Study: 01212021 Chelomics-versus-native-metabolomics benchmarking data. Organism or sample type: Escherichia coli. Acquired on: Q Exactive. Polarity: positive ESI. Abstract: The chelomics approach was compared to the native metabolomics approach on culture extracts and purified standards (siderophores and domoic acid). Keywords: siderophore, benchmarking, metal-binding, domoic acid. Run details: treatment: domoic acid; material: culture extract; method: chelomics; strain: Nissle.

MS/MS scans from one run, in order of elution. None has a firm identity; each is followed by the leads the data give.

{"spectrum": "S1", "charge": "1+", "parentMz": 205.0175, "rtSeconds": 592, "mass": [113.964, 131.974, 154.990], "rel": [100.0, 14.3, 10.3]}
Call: Likely inorganic or metal-containing ion. (p = 0.80)

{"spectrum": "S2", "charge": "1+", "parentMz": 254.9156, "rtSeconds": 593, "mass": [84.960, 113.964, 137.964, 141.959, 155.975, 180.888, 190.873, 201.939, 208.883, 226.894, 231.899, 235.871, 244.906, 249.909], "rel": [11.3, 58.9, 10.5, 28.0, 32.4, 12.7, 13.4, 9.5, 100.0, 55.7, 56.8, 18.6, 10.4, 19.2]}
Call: Likely inorganic or metal-containing ion. (p = 0.80)

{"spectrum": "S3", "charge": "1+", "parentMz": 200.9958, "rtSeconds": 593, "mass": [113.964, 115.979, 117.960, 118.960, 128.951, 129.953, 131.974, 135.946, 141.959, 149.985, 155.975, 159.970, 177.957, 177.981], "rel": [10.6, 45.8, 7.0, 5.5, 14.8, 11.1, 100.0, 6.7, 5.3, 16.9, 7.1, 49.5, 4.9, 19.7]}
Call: Likely inorganic or metal-containing ion. (p = 0.80)

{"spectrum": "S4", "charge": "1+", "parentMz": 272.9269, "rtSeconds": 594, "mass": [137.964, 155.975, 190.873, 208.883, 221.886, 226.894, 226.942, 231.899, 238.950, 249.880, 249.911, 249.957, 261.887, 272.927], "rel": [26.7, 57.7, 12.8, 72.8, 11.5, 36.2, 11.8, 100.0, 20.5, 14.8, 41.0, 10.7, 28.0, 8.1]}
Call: Likely inorganic or metal-containing ion. (p = 0.80)

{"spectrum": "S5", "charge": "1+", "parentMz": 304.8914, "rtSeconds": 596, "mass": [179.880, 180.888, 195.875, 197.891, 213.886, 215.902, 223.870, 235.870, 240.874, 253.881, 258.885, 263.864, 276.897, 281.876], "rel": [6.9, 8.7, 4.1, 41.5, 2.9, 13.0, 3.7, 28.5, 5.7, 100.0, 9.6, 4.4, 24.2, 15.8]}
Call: Likely inorganic or metal-containing ion. (p = 0.80)

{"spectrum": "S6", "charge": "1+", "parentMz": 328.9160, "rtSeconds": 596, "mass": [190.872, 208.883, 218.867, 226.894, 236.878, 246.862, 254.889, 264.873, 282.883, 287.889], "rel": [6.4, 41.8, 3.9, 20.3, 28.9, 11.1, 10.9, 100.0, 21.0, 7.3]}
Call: Likely inorganic or metal-containing ion. (p = 0.80)

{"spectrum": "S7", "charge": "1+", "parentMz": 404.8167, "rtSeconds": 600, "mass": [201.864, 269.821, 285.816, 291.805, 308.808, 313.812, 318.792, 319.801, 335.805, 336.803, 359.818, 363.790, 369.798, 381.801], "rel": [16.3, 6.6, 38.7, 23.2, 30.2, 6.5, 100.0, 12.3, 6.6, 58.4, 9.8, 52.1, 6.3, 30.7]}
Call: Likely inorganic or metal-containing ion. (p = 0.80)

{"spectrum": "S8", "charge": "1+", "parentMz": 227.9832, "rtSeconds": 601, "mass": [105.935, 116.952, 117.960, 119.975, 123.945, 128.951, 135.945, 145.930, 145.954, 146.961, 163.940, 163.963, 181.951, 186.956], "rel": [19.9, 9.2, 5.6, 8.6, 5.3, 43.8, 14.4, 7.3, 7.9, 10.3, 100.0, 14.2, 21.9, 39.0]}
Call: Likely inorganic or metal-containing ion. (p = 0.80)
